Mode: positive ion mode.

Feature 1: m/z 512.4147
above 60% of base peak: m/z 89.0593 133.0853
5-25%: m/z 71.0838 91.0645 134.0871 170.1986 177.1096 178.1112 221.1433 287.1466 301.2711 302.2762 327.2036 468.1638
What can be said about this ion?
C26H58NO8+; most likely C26H54O8 as [M+NH4]+. No structure assigned. Confidence 0.74. tR 203 s.
Peak assignments: 89.0593 C4H9O2+; 133.0853 C6H13O3+
Possible structures for C26H54O8 [M+NH4]+ (probability): Dodecylheptaglycol, CCCCCCCCCCCCOCCOCCOCCOCCOCCOCCOCCO (38%); none of these (62%)

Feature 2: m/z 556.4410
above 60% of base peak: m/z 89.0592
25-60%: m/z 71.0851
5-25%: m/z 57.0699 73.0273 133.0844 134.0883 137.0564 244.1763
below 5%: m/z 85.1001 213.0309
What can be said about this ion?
[M+NH4]+ of C28H58O9; a weak lead is Octaethylene glycol monododecyl ether, CCCCCCCCCCCCOCCOCCOCCOCCOCCOCCOCCOCCO or something close to it. Likely class: Organooxygen compounds. A better scan would help confirm this. Confidence 0.66. tR 203 s.
Peak assignments: 57.0699 C4H9+; 71.0851 C5H11+; 89.0592 C4H9O2+
Possible structures for C28H58O9 [M+NH4]+ (probability): Octaethylene glycol monododecyl ether, CCCCCCCCCCCCOCCOCCOCCOCCOCCOCCOCCOCCO (66%); none of these (34%)

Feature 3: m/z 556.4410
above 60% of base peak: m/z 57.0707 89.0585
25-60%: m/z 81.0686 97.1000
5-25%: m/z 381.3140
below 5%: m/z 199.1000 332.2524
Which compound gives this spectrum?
Best ion formula, uncertain: C28H62NO9+. tR 203 s.

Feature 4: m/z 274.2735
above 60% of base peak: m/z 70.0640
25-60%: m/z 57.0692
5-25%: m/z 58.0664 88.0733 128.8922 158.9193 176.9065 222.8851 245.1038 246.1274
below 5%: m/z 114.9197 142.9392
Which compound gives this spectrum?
The ion is C16H36NO2+. A better scan would help confirm this. tR 204 s.

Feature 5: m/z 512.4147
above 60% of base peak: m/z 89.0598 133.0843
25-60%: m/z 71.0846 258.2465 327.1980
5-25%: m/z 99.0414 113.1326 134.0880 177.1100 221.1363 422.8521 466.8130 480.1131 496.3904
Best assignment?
Best ion formula, uncertain: C26H58NO8+. Much of the strong signal is not assigned to this ion. tR 204 s.

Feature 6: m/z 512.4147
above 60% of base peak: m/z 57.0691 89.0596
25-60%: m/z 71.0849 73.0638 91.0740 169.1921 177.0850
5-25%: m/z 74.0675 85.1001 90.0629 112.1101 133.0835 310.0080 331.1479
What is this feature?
[M+NH4]+ of C26H54O8; a weak lead is Dodecylheptaglycol, CCCCCCCCCCCCOCCOCCOCCOCCOCCOCCOCCO or something close to it. Likely class: Organooxygen compounds. A better scan would help confirm this. Confidence 0.58. tR 204 s.
Peak assignments: 57.0691 C4H9+; 71.0849 C5H11+; 73.0638 C4H9O+; 89.0596 C4H9O2+
Possible structures for C26H54O8 [M+NH4]+ (probability): Dodecylheptaglycol, CCCCCCCCCCCCOCCOCCOCCOCCOCCOCCOCCO (58%); none of these (42%)

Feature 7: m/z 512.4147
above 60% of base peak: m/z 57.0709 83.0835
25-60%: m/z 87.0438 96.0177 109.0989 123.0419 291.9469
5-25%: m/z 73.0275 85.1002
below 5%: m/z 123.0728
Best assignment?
Best ion formula, uncertain: C26H58NO8+. Much of the strong signal is not assigned to this ion. tR 204 s.

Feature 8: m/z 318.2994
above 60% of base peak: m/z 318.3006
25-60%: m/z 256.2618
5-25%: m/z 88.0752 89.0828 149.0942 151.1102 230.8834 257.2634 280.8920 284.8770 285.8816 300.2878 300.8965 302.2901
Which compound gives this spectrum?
Best ion formula, uncertain: C18H40NO3+. tR 204 s.

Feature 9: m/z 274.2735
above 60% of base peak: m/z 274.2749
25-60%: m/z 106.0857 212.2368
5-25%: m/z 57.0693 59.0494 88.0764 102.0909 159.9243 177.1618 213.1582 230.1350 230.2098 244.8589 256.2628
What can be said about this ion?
Likely Lauryldiethanolamine, CCCCCCCCCCCCN(CCO)CCO or a close isomer (C16H35NO2, [M+H]+). Likely class: Organonitrogen compounds. Confidence 0.82. tR 205 s.
Peak assignments: 57.0693 C4H9+; 59.0494 C3H7O+; 88.0764 C4H10NO+; 102.0909 C5H12NO+; 106.0857 C4H12NO2+; 212.2368 C14H30N+ loss of C2H6O2; 256.2628 C16H34NO+ loss of H2O; 274.2749 C16H36NO2+ precursor
Possible structures (probability): Lauryldiethanolamine, CCCCCCCCCCCCN(CCO)CCO as [M+H]+ (44%); Palmitic acid, CCCCCCCCCCCCCCCC(=O)O as [M+NH4]+ (8%); none of these (48%)

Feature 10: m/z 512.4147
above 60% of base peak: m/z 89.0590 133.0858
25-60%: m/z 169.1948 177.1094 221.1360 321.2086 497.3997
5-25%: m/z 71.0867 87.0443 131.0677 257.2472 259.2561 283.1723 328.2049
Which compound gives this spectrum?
C26H58NO8+; most likely C26H54O8 as [M+NH4]+. No structure assigned. tR 205 s.

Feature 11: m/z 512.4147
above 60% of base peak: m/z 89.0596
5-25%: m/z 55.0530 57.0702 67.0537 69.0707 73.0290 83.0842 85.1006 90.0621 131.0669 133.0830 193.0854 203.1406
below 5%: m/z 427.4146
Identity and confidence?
[M+NH4]+ of C26H54O8; a weak lead is Dodecylheptaglycol, CCCCCCCCCCCCOCCOCCOCCOCCOCCOCCOCCO or something close to it. Confidence 0.60. tR 205 s.
Peak assignments: 57.0702 C4H9+; 67.0537 C5H7+; 69.0707 C5H9+; 73.0290 C3H5O2+; 85.1006 C6H13+; 89.0596 C4H9O2+; 193.0854 C11H13O3+
Possible structures for C26H54O8 [M+NH4]+ (probability): Dodecylheptaglycol, CCCCCCCCCCCCOCCOCCOCCOCCOCCOCCOCCO (60%); none of these (40%)

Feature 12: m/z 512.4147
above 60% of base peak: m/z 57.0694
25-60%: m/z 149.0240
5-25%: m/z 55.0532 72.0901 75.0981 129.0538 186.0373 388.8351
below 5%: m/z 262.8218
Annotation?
The ion is C26H58NO8+. A better scan would help confirm this. Confidence 0.93. tR 205 s.
Peak assignments: 55.0532 C4H7+; 57.0694 C4H9+; 129.0538 C6H9O3+
Possible structures for C26H54O8 [M+NH4]+ (probability): Dodecylheptaglycol, CCCCCCCCCCCCOCCOCCOCCOCCOCCOCCOCCO (37%); CCCCCCOCCOCCOCCOCCOCCOCCOCCOCCCCCC (4%); none of these (59%)

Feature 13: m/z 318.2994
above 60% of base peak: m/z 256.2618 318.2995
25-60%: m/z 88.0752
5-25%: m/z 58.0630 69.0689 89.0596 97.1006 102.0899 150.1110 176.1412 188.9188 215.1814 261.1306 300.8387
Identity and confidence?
Best ion formula, uncertain: C18H40NO3+. tR 205 s.

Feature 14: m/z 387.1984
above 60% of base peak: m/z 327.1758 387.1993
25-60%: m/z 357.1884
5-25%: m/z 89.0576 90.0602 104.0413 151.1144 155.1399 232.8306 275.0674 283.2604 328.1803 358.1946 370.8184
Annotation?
Precursor loses CH2O to 357.1884, C2H4O2 to 327.1758. Formula: undetermined. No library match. tR 206 s.

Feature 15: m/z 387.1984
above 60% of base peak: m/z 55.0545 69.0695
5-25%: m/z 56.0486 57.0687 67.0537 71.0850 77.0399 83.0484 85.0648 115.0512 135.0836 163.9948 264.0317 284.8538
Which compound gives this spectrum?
Small ions: 85.0648 C5H9O+, 71.0850 C5H11+, 69.0695 C5H9+, 67.0537 C5H7+, 56.0486 C3H6N+, 55.0545 C4H7+. Formula: undetermined. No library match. tR 206 s.

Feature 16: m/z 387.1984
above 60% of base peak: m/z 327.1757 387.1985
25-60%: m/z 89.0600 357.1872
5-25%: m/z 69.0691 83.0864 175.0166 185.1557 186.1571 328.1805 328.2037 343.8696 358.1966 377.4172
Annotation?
Precursor loses CH2O to 357.1872, C2H4O2 to 327.1757. Small ions: 89.0600 C4H9O2+, 69.0691 C5H9+. Commonly read as 89.0600 (polyethylene glycol unit), though other structures fit. Formula: undetermined. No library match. tR 207 s.

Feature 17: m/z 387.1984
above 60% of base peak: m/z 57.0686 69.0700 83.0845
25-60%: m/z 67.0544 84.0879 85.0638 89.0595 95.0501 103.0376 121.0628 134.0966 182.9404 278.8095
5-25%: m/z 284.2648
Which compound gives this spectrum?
Small ions: 134.0966 C9H12N+, 89.0595 C4H9O2+, 69.0700 C5H9+, 67.0544 C5H7+. Commonly read as 89.0595 (polyethylene glycol unit), though other structures fit. Formula: undetermined. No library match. tR 207 s.

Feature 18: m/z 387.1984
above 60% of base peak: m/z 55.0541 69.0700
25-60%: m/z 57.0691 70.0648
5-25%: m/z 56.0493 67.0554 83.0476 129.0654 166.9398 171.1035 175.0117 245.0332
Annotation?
Small ions: 129.0654 C5H9N2O2+, 70.0648 C4H8N+, 69.0700 C5H9+, 57.0691 C4H9+, 56.0493 C3H6N+, 55.0541 C4H7+. Commonly read as 70.0648 (proline immonium), though other structures fit. Candidate ion formulas, none certain: C15H27N6O6+ (80% of fragment height). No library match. tR 207 s.

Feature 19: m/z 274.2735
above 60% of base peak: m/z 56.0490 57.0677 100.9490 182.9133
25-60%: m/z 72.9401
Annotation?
Best ion formula, uncertain: C16H36NO2+. Much of the strong signal is not assigned to this ion. tR 208 s.

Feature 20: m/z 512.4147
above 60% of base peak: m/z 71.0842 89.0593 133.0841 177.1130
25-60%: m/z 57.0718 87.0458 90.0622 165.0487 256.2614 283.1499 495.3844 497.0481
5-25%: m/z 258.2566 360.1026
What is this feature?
C26H58NO8+; most likely C26H54O8 as [M+NH4]+. No structure assigned. tR 208 s.

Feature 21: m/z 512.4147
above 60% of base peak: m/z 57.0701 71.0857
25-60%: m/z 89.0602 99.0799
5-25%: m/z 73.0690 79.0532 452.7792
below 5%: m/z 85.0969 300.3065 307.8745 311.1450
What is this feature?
[M+NH4]+ of C26H54O8; a weak lead is Dodecylheptaglycol, CCCCCCCCCCCCOCCOCCOCCOCCOCCOCCOCCO or something close to it. Likely class: Organooxygen compounds. Confidence 0.52. tR 208 s.
Peak assignments: 57.0701 C4H9+; 71.0857 C5H11+; 89.0602 C4H9O2+; 99.0799 C6H11O+
Possible structures for C26H54O8 [M+NH4]+ (probability): Dodecylheptaglycol, CCCCCCCCCCCCOCCOCCOCCOCCOCCOCCOCCO (52%); none of these (48%)

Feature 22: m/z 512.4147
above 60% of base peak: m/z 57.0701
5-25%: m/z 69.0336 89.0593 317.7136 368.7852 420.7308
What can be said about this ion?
The ion is C26H58NO8+. A better scan would help confirm this. Confidence 0.92. tR 208 s.
Peak assignments: 57.0701 C4H9+; 69.0336 C4H5O+; 89.0593 C4H9O2+
Possible structures for C26H54O8 [M+NH4]+ (probability): Dodecylheptaglycol, CCCCCCCCCCCCOCCOCCOCCOCCOCCOCCOCCO (37%); CCCCCCOCCOCCOCCOCCOCCOCCOCCOCCCCCC (3%); CCCCCCCCCCCCOCCOCCOCCOCCOCC(O)OCCOCC (3%); none of these (57%)

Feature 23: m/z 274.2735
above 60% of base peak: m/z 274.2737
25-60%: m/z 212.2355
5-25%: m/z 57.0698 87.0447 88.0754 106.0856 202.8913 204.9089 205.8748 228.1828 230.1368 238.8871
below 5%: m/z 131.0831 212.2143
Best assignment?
Best ion formula, uncertain: C16H36NO2+. tR 209 s.

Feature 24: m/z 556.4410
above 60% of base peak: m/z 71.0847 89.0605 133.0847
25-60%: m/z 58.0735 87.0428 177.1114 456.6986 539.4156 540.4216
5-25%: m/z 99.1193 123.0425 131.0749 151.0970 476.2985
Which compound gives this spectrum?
C28H62NO9+; most likely C28H58O9 as [M+NH4]+. No structure assigned. tR 209 s.

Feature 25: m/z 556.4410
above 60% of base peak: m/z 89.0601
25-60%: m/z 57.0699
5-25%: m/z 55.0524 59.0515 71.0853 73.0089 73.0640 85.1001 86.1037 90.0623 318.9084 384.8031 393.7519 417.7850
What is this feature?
C28H62NO9+; most likely C28H58O9 as [M+NH4]+. No structure assigned. A better scan would help confirm this. Confidence 0.89. tR 209 s.
Peak assignments: 57.0699 C4H9+; 71.0853 C5H11+; 73.0640 C4H9O+; 89.0601 C4H9O2+
Possible structures for C28H58O9 [M+NH4]+ (probability): Octaethylene glycol monododecyl ether, CCCCCCCCCCCCOCCOCCOCCOCCOCCOCCOCCOCCO (40%); none of these (60%)

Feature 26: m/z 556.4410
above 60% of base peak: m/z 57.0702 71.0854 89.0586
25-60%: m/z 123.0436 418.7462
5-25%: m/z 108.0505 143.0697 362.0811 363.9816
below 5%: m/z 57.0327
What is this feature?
The ion is C28H62NO9+. Likely class: Organooxygen compounds. Confidence 0.99. tR 209 s.
Peak assignments: 57.0702 C4H9+; 71.0854 C5H11+; 123.0436 C7H7O2+; 143.0697 C7H11O3+

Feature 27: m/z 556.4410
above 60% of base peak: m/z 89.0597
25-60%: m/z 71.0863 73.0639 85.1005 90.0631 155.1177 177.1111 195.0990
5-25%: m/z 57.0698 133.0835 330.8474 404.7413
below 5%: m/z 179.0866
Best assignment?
[M+NH4]+ of C28H58O9; a weak lead is Octaethylene glycol monododecyl ether, CCCCCCCCCCCCOCCOCCOCCOCCOCCOCCOCCOCCO or something close to it. Confidence 0.68. tR 210 s.
Peak assignments: 57.0698 C4H9+; 71.0863 C5H11+; 73.0639 C4H9O+; 85.1005 C6H13+; 89.0597 C4H9O2+; 177.1111 C8H17O4+
Possible structures for C28H58O9 [M+NH4]+ (probability): Octaethylene glycol monododecyl ether, CCCCCCCCCCCCOCCOCCOCCOCCOCCOCCOCCOCCO (68%); CCCCCCOCCOCCOCCOCCOCCOCCOCCOCCOCCCCCC (8%); none of these (24%)

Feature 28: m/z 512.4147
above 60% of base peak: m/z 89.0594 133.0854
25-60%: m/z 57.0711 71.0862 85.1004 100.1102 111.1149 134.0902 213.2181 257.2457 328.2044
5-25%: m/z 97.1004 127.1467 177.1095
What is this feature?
C26H58NO8+; most likely C26H54O8 as [M+NH4]+. No structure assigned. tR 210 s.

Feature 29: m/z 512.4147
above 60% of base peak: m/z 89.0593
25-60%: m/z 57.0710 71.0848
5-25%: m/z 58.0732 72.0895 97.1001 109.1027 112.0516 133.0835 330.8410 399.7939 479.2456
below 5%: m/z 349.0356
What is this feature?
[M+NH4]+ of C26H54O8; a weak lead is Dodecylheptaglycol, CCCCCCCCCCCCOCCOCCOCCOCCOCCOCCOCCO or something close to it. Likely class: Organooxygen compounds. A better scan would help confirm this. Confidence 0.58. tR 210 s.
Peak assignments: 71.0848 C5H11+; 89.0593 C4H9O2+
Possible structures for C26H54O8 [M+NH4]+ (probability): Dodecylheptaglycol, CCCCCCCCCCCCOCCOCCOCCOCCOCCOCCOCCO (58%); none of these (42%)

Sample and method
Organism or sample type: Tunicata
Acquired on: 6545 Q-TOF LC/MS
Preparation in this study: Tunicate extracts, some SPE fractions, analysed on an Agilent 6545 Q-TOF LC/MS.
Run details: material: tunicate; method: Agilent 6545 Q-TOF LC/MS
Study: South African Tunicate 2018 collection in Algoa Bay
